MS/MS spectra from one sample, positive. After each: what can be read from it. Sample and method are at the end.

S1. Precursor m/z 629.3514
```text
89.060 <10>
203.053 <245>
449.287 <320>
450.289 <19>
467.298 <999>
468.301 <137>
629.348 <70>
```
No confident match or formula. Retention time: 6.4 min.

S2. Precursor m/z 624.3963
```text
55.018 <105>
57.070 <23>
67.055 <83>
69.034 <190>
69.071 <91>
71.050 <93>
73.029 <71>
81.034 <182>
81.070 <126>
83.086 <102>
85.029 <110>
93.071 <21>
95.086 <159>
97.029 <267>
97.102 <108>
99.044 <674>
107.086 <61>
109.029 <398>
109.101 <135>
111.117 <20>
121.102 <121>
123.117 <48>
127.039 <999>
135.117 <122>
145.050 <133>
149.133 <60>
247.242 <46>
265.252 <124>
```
By mass alone: 149.133 C11H17+, 127.039 C6H7O3+, 109.101 C8H13+, 109.029 C6H5O2+, 107.086 C8H11+, 99.044 C5H7O2+, 97.102 C7H13+, 97.029 C5H5O2+, 95.086 C7H11+, 85.029 C4H5O2+, 83.086 C6H11+, 81.070 C6H9+, 81.034 C5H5O+, 73.029 C3H5O2+, 71.050 C4H7O+, 69.071 C5H9+, 69.034 C4H5O+, 67.055 C5H7+, 55.018 C3H3O+. Retention time: 6.4 min.

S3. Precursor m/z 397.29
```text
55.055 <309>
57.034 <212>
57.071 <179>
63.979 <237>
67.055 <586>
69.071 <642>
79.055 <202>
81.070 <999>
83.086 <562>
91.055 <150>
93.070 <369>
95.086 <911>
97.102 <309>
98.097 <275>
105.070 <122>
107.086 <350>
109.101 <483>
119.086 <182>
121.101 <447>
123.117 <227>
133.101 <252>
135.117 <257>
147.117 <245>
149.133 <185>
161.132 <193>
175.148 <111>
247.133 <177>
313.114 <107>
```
By mass alone: 161.132 C12H17+, 149.133 C11H17+, 147.117 C11H15+, 133.101 C10H13+, 123.117 C9H15+, 119.086 C9H11+, 109.101 C8H13+, 107.086 C8H11+, 105.070 C8H9+, 98.097 C6H12N+, 97.102 C7H13+, 95.086 C7H11+, 93.070 C7H9+, 91.055 C7H7+, 83.086 C6H11+, 81.070 C6H9+, 79.055 C6H7+, 69.071 C5H9+, 67.055 C5H7+, 57.071 C4H9+, 57.034 C3H5O+, 55.055 C4H7+. Retention time: 6.5 min.

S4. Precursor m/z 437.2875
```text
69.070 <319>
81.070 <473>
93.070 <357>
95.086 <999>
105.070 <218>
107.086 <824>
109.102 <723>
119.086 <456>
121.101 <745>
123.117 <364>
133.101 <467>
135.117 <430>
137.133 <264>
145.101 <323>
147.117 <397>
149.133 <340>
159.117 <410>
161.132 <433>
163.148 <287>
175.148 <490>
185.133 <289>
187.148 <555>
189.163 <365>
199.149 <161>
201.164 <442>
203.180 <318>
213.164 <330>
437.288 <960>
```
By mass alone: 163.148 C12H19+, 161.132 C12H17+, 159.117 C12H15+, 149.133 C11H17+, 147.117 C11H15+, 145.101 C11H13+, 137.133 C10H17+, 133.101 C10H13+, 123.117 C9H15+, 119.086 C9H11+, 109.102 C8H13+, 107.086 C8H11+, 105.070 C8H9+, 95.086 C7H11+, 93.070 C7H9+, 81.070 C6H9+, 69.070 C5H9+. Retention time: 6.5 min.

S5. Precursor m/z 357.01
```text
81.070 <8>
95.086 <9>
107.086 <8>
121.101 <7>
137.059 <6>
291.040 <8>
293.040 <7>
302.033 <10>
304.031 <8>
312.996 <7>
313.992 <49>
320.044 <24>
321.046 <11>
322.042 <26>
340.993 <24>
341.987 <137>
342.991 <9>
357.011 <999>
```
By mass alone: 107.086 C8H11+, 95.086 C7H11+, 81.070 C6H9+. Retention time: 6.5 min.

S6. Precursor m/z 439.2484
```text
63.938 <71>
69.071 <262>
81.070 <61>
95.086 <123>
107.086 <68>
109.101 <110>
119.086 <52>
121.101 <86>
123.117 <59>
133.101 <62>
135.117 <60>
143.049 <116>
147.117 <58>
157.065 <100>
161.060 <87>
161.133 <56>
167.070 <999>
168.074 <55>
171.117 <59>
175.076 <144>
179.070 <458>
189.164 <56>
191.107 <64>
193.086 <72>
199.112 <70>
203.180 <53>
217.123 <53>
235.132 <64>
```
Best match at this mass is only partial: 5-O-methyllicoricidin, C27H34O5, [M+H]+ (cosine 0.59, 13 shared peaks). By mass alone: 171.117 C13H15+, 161.133 C12H17+, 147.117 C11H15+, 133.101 C10H13+, 123.117 C9H15+, 119.086 C9H11+, 109.101 C8H13+, 107.086 C8H11+, 95.086 C7H11+, 81.070 C6H9+, 69.071 C5H9+. Retention time: 6.5 min.

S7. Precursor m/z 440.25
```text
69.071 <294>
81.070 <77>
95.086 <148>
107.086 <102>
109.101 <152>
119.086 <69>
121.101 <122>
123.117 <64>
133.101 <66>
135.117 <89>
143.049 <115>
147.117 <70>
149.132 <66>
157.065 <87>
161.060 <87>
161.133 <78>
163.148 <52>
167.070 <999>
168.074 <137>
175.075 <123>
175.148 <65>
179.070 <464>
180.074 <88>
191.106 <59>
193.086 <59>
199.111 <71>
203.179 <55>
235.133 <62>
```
Best ion formula, uncertain: C27H35O5+. The selected precursor is its M+1 isotope peak. Confidence 0.50. Retention time: 6.5 min.

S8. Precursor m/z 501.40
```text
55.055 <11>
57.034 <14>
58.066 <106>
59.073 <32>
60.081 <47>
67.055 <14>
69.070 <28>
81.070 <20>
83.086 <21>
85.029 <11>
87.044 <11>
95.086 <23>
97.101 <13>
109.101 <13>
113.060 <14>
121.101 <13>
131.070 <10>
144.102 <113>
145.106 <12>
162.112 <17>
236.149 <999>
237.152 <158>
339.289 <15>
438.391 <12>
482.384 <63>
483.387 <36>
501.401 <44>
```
By mass alone: 58.066 C3H8N+. Retention time: 6.5 min.

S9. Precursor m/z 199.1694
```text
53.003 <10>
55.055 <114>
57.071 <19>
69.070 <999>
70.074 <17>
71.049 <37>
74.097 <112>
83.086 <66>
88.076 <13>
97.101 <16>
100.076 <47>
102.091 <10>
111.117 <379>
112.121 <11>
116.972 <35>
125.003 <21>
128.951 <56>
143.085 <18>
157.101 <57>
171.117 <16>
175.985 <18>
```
By mass alone: 111.117 C8H15+, 83.086 C6H11+, 69.070 C5H9+, 55.055 C4H7+. Retention time: 6.5 min.

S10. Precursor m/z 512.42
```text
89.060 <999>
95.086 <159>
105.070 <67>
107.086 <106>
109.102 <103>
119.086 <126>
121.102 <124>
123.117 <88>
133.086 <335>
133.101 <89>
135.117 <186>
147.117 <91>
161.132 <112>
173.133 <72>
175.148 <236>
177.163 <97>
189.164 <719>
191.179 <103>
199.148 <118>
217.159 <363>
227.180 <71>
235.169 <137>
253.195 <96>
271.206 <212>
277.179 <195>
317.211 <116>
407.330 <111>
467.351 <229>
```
By mass alone: 173.133 C13H17+, 161.132 C12H17+, 147.117 C11H15+, 133.101 C10H13+, 133.086 C6H13O3+, 123.117 C9H15+, 119.086 C9H11+, 109.102 C8H13+, 107.086 C8H11+, 105.070 C8H9+, 95.086 C7H11+, 89.060 C4H9O2+. Retention time: 6.6 min.

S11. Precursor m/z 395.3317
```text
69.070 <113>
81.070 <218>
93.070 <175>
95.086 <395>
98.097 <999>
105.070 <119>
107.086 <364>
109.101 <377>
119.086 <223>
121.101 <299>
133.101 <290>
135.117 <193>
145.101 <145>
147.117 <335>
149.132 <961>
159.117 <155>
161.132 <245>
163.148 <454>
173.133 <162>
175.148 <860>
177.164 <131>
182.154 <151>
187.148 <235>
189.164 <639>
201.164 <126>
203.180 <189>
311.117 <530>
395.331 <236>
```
By mass alone: 173.133 C13H17+, 163.148 C12H19+, 161.132 C12H17+, 159.117 C12H15+, 149.132 C11H17+, 147.117 C11H15+, 145.101 C11H13+, 133.101 C10H13+, 119.086 C9H11+, 109.101 C8H13+, 107.086 C8H11+, 105.070 C8H9+, 98.097 C6H12N+, 95.086 C7H11+, 93.070 C7H9+, 81.070 C6H9+, 69.070 C5H9+. Retention time: 6.6 min.

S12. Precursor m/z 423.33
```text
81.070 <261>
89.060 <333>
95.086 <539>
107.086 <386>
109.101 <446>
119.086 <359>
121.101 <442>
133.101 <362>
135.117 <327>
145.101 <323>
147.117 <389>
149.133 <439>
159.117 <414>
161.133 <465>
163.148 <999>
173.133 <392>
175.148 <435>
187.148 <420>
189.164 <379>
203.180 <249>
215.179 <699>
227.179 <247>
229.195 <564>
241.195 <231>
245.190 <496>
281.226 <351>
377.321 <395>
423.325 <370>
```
By mass alone: 173.133 C13H17+, 163.148 C12H19+, 161.133 C12H17+, 159.117 C12H15+, 149.133 C11H17+, 147.117 C11H15+, 145.101 C11H13+, 133.101 C10H13+, 119.086 C9H11+, 109.101 C8H13+, 107.086 C8H11+, 95.086 C7H11+, 89.060 C4H9O2+, 81.070 C6H9+. Retention time: 6.6 min.

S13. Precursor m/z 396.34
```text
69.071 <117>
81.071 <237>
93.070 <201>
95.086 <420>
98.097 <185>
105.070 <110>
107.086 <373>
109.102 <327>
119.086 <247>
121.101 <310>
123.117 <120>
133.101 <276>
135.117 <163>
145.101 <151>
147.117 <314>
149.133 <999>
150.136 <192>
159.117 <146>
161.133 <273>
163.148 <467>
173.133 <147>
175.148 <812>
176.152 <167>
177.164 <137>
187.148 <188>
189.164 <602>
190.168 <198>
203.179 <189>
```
By mass alone: 173.133 C13H17+, 163.148 C12H19+, 161.133 C12H17+, 159.117 C12H15+, 149.133 C11H17+, 147.117 C11H15+, 145.101 C11H13+, 133.101 C10H13+, 123.117 C9H15+, 119.086 C9H11+, 109.102 C8H13+, 107.086 C8H11+, 105.070 C8H9+, 98.097 C6H12N+, 95.086 C7H11+, 93.070 C7H9+, 81.071 C6H9+, 69.071 C5H9+. Retention time: 6.6 min.

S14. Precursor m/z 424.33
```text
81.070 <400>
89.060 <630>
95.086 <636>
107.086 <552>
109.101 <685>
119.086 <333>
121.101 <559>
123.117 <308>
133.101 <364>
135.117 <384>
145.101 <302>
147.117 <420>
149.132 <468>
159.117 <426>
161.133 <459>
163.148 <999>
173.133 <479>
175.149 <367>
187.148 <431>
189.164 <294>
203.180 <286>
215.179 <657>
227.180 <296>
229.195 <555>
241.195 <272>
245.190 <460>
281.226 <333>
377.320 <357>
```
By mass alone: 173.133 C13H17+, 163.148 C12H19+, 161.133 C12H17+, 159.117 C12H15+, 149.132 C11H17+, 147.117 C11H15+, 145.101 C11H13+, 133.101 C10H13+, 123.117 C9H15+, 119.086 C9H11+, 109.101 C8H13+, 107.086 C8H11+, 95.086 C7H11+, 89.060 C4H9O2+, 81.070 C6H9+. Retention time: 6.6 min.

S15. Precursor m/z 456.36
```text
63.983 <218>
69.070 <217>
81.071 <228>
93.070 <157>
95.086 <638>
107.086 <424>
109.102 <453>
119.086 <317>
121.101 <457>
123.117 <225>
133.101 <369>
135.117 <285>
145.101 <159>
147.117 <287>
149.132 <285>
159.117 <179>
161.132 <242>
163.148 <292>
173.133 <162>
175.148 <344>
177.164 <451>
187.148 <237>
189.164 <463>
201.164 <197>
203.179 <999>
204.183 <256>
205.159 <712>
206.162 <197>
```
By mass alone: 173.133 C13H17+, 163.148 C12H19+, 161.132 C12H17+, 159.117 C12H15+, 149.132 C11H17+, 147.117 C11H15+, 145.101 C11H13+, 133.101 C10H13+, 123.117 C9H15+, 119.086 C9H11+, 109.102 C8H13+, 107.086 C8H11+, 95.086 C7H11+, 93.070 C7H9+, 81.071 C6H9+, 69.070 C5H9+. Retention time: 6.7 min.

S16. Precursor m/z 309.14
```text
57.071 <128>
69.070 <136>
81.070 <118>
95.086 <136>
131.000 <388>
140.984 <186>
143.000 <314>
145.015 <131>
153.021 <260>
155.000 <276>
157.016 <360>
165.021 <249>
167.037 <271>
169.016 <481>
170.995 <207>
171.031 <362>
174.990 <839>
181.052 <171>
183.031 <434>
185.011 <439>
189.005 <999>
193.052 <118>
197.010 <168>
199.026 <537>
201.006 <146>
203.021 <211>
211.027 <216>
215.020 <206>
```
Reads as nickel adduct ion (NiC13H31O2S+). Confidence 0.58. Retention time: 6.7 min.

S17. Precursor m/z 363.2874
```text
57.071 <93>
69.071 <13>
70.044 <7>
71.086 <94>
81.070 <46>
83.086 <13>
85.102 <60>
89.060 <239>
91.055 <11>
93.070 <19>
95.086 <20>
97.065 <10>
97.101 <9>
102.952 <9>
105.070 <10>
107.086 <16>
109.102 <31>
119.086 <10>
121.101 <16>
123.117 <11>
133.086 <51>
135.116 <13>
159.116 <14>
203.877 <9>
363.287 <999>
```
By mass alone: 109.102 C8H13+, 107.086 C8H11+, 95.086 C7H11+, 93.070 C7H9+, 89.060 C4H9O2+, 85.102 C6H13+, 83.086 C6H11+, 81.070 C6H9+, 71.086 C5H11+, 69.071 C5H9+, 57.071 C4H9+. Retention time: 6.8 min.

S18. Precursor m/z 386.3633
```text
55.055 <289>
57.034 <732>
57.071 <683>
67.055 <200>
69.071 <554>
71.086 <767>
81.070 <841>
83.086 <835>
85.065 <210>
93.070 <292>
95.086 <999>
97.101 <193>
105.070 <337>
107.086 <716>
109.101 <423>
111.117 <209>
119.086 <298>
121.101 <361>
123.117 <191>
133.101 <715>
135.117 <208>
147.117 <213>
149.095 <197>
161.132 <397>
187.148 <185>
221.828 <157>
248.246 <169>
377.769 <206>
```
By mass alone: 161.132 C12H17+, 147.117 C11H15+, 133.101 C10H13+, 123.117 C9H15+, 119.086 C9H11+, 111.117 C8H15+, 109.101 C8H13+, 107.086 C8H11+, 105.070 C8H9+, 97.101 C7H13+, 95.086 C7H11+, 93.070 C7H9+, 85.065 C5H9O+, 83.086 C6H11+, 81.070 C6H9+, 71.086 C5H11+, 69.071 C5H9+, 67.055 C5H7+, 57.071 C4H9+, 57.034 C3H5O+, 55.055 C4H7+. Retention time: 6.8 min.

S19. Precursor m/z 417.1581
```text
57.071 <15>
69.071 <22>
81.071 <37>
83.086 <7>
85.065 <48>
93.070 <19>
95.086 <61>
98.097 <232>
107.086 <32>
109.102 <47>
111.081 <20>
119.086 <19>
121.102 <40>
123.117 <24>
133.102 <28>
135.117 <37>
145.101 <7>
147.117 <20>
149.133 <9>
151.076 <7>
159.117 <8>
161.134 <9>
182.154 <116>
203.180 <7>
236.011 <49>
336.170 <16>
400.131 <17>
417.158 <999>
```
By mass alone: 147.117 C11H15+, 133.102 C10H13+, 123.117 C9H15+, 119.086 C9H11+, 111.081 C7H11O+, 109.102 C8H13+, 107.086 C8H11+, 98.097 C6H12N+, 95.086 C7H11+, 93.070 C7H9+, 85.065 C5H9O+, 81.071 C6H9+, 69.071 C5H9+, 57.071 C4H9+. Retention time: 6.8 min.

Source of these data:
Organism: Euphorbiaceae
Acquired on: Q-Exactive Plus
Preparation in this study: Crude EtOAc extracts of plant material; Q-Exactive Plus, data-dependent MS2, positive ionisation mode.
Extract: ethyl acetate
Material: plant crude extract
Method: Q-Exactive Plus, ddMS2, positive mode
Setting: New Caledonia
Project: New Caledonian Euphorbiaceae part1
MassIVE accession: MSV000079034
